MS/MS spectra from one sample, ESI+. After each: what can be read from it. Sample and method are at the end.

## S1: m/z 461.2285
1) Masse 100.039 Int. 17 C4H6NO2+
2) Masse 107.086 Int. 12 C8H11+
3) Masse 119.086 Int. 21 C9H11+
4) Masse 126.055 Int. 28 C6H8NO2+
5) Masse 138.055 Int. 31 C7H8NO2+
6) Masse 144.066 Int. 28 C6H10NO3+
7) Masse 152.034 Int. 66 C7H6NO3+
8) Masse 152.071 Int. 58 C8H10NO2+
9) Masse 154.050 Int. 14 C7H8NO3+
10) Masse 161.132 Int. 14 C12H17+
11) Masse 163.148 Int. 48 C12H19+
12) Masse 170.081 Int. 25 C8H12NO3+
13) Masse 178.050 Int. 100 C9H8NO3+
14) Masse 196.061 Int. 73 C9H10NO4+
15) Masse 215.143 Int. 12 C15H19O+
16) Masse 296.165 Int. 16 C19H22NO2+ loss of C5H11NO5
17) Masse 298.180 Int. 34 C19H24NO2+ loss of C5H9NO5
18) Masse 314.175 Int. 26 C19H24NO3+ loss of C5H9NO4
19) Masse 316.191 Int. 15 C19H26NO3+ loss of C5H7NO4
20) Masse 340.191 Int. 38 C21H26NO3+ loss of C3H7NO4
21) Masse 358.201 Int. 38 C21H28NO4+ loss of C3H5NO3
22) Masse 368.222 Int. 23 C23H30NO3+ loss of CH3NO4
23) Masse 369.229 Int. 18 C23H31NO3+•
24) Masse 386.195 Int. 34
25) Masse 414.227 Int. 13
26) Masse 415.224 Int. 29 C23H31N2O5+ loss of CH2O2
27) Masse 443.096 Int. 30
28) Masse 443.217 Int. 17 C24H31N2O6+ loss of H2O
Annotation: Best ion formula, uncertain: C24H33N2O7+. (p = 0.62). Elutes at 6.2 min.

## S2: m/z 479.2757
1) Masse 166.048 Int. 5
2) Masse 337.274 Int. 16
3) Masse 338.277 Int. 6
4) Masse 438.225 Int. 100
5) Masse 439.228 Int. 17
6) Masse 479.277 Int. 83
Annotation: Best ion formula, uncertain: C28H40NaO5+. This ion alone may not settle the call. Some main peaks are unassigned, so the spectrum may be mixed. Elutes at 6.2 min.

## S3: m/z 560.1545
1) Masse 191.070 Int. 41 C11H11O3+
2) Masse 219.065 Int. 13 C12H11O4+
3) Masse 243.065 Int. 9 C14H11O4+
4) Masse 255.065 Int. 5 C15H11O4+
5) Masse 261.076 Int. 7 C14H13O5+
6) Masse 270.076 Int. 10 C15H12NO4+
7) Masse 271.084 Int. 8
8) Masse 272.091 Int. 5 C15H14NO4+
9) Masse 282.076 Int. 17 C16H12NO4+
10) Masse 324.087 Int. 9 C18H14NO5+
11) Masse 481.116 Int. 9
12) Masse 482.122 Int. 6
13) Masse 496.139 Int. 19 C29H22NO7+ loss of CH2O2 + H2O
14) Masse 497.145 Int. 4
15) Masse 506.123 Int. 5 C30H20NO7+ loss of 3 H2O
16) Masse 509.111 Int. 16 C29H19NO8+•
17) Masse 524.134 Int. 35 C30H22NO8+ loss of 2 H2O
18) Masse 525.138 Int. 7
19) Masse 542.145 Int. 99 C30H24NO9+ loss of H2O
20) Masse 543.149 Int. 20
21) Masse 560.155 Int. 100 C30H26NO10+ precursor
Annotation: Tentatively COc1cc(O)c2c(c1)C1=CC3=Nc4cc(C)c(-c5cc(OC)cc(O)c5C(=O)O)cc4OC3(O)CC1(C)OC2=O or a related isomer (C30H25NO10, [M+H]+). Likely class: Benzoxazines. (p = 0.52). Elutes at 6.2 min.
Possible structures for C30H25NO10 [M+H]+ (probability): COc1cc(O)c2c(c1)C1=CC3=Nc4cc(C)c(-c5cc(OC)cc(O)c5C(=O)O)cc4OC3(O)CC1(C)OC2=O, p=0.41 | none of these, p=0.59

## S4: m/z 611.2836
1) Masse 138.053 Int. 2 C5H9NNaO2+
2) Masse 198.113 Int. 1 C10H16NO3+
3) Masse 237.121 Int. 3 C10H18N2NaO3+
4) Masse 283.058 Int. 3 C14H12NaO5+
5) Masse 295.105 Int. 4 C15H16N2NaO3+
6) Masse 318.110 Int. 1 C18H17NNaO3+
7) Masse 334.174 Int. 7 C15H25N3NaO4+
8) Masse 335.177 Int. 1
9) Masse 348.168 Int. 2 C19H23N3NaO2+
10) Masse 351.214 Int. 3 C18H32NaO5+
11) Masse 357.195 Int. 1 C22H26N2NaO+
12) Masse 394.174 Int. 8 C20H25N3NaO4+
13) Masse 395.178 Int. 1
14) Masse 415.163 Int. 4
15) Masse 416.166 Int. 1
16) Masse 463.230 Int. 1 C24H32N4NaO4+ loss of C9H8O2
17) Masse 468.226 Int. 4 C27H31N3NaO3+ loss of C6H9NO3
18) Masse 469.230 Int. 1
19) Masse 486.236 Int. 1 C27H33N3NaO4+ loss of C6H7NO2
20) Masse 491.227 Int. 14 C25H32N4NaO5+ loss of C8H8O
21) Masse 492.230 Int. 2
22) Masse 514.231 Int. 4 C28H33N3NaO5+ loss of C5H7NO
23) Masse 515.235 Int. 1
24) Masse 567.293 Int. 1 C32H40N4NaO4+ loss of CO2
25) Masse 583.289 Int. 7 C32H40N4NaO5+ loss of CO
26) Masse 584.292 Int. 1
27) Masse 611.283 Int. 100 C33H40N4NaO6+ precursor
Annotation: Best ion formula, uncertain: C33H40N4NaO6+. (p = 0.58). Elutes at 6.2 min.
Possible structures for C33H40N4O6 [M+Na]+ (probability): CC(C)C1NC(=O)C2CCCN2C(=O)C(Cc2ccccc2)NC(=O)C(Cc2ccccc2)OC(=O)C2CCCN2C1=O (in silico), p=0.13 | none of these, p=0.87

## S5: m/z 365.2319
1) Masse 67.054 Int. 5 C5H7+
2) Masse 81.070 Int. 12 C6H9+
3) Masse 93.070 Int. 7 C7H9+
4) Masse 95.049 Int. 14 C6H7O+
5) Masse 95.086 Int. 14 C7H11+
6) Masse 105.070 Int. 9 C8H9+
7) Masse 107.086 Int. 11 C8H11+
8) Masse 109.101 Int. 20 C8H13+
9) Masse 119.086 Int. 11 C9H11+
10) Masse 121.101 Int. 17
11) Masse 123.044 Int. 19 C7H7O2+
12) Masse 133.101 Int. 20 C10H13+
13) Masse 135.117 Int. 8 C10H15+
14) Masse 141.055 Int. 11 C7H9O3+
15) Masse 145.101 Int. 9 C11H13+
16) Masse 147.117 Int. 13 C11H15+
17) Masse 168.102 Int. 21
18) Masse 187.148 Int. 8 C14H19+ loss of C7H14O5
19) Masse 189.164 Int. 21 C14H21+ loss of C7H12O5
20) Masse 198.113 Int. 100
21) Masse 199.116 Int. 9
22) Masse 221.116 Int. 8 C13H17O3+ loss of C8H16O2
23) Masse 243.139 Int. 5
24) Masse 311.201 Int. 10 C21H27O2+ loss of 3 H2O
25) Masse 329.211 Int. 35 C21H29O3+ loss of 2 H2O
26) Masse 330.214 Int. 6
27) Masse 346.246 Int. 6
28) Masse 347.220 Int. 22
Annotation: C21H33O5+; most likely C21H32O5 as [M+H]+. No structure assigned. (p = 0.93). Elutes at 6.2 min.

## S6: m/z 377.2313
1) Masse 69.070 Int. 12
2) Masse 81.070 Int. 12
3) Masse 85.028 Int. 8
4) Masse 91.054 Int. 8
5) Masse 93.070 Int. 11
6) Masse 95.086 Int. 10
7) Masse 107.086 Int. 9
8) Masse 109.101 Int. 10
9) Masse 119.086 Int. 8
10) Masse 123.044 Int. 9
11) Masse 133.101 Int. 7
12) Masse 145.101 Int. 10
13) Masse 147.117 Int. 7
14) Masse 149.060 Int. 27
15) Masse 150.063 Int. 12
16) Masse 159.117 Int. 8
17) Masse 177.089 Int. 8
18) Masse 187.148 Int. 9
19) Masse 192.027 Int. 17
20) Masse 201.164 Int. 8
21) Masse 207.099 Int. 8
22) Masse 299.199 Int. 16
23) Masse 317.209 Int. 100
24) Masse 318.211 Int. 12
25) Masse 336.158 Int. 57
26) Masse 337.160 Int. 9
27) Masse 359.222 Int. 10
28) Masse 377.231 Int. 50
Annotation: Best ion formula, uncertain: C22H33O5+. Elutes at 6.1 min.

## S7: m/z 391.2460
1) Masse 57.070 Int. 4 C4H9+
2) Masse 71.086 Int. 5 C5H11+
3) Masse 123.055 Int. 3
4) Masse 149.023 Int. 31 C8H5O3+
5) Masse 150.027 Int. 1
6) Masse 167.034 Int. 4 C8H7O4+
7) Masse 336.004 Int. 2
8) Masse 391.246 Int. 100 C21H36NaO5+ precursor
Annotation: C21H36NaO5+; most likely C21H36O5 as [M+Na]+. No structure assigned. This scan alone may not settle the call. (p = 0.88). Elutes at 6.2 min.

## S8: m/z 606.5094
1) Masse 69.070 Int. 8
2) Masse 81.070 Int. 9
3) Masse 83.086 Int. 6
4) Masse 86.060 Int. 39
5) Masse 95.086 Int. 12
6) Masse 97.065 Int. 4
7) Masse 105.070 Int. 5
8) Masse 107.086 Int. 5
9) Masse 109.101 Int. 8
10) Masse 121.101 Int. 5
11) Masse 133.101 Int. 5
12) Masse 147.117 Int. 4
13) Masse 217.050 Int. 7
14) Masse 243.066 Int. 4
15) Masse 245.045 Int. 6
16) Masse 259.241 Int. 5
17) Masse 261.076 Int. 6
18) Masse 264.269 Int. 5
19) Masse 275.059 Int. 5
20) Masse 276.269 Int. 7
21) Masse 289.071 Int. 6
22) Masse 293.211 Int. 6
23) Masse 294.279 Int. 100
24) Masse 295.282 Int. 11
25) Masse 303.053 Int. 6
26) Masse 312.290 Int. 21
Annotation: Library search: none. Tentative formulas, best first: C37H68NO5+ (88% of fragment height). Under C37H68NO5+: fragment formulas: 312.290 C19H38NO2+, 294.279 C19H36NO+, 293.211 C18H29O3+, 276.269 C19H34N+, 264.269 C18H34N+, 259.241 C19H31+, 147.117 C11H15+, 133.101 C10H13+, 109.101 C8H13+, 107.086 C8H11+, 105.070 C8H9+, 97.065 C6H9O+, 95.086 C7H11+, 83.086 C6H11+, 81.070 C6H9+, 69.070 C5H9+. Elutes at 6.1 min.

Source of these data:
Organism: Alternaria
MS platform: Q Exactive
Run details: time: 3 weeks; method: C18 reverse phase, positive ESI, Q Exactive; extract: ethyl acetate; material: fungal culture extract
Dataset: Chemical and Genetic Fungal Diversity
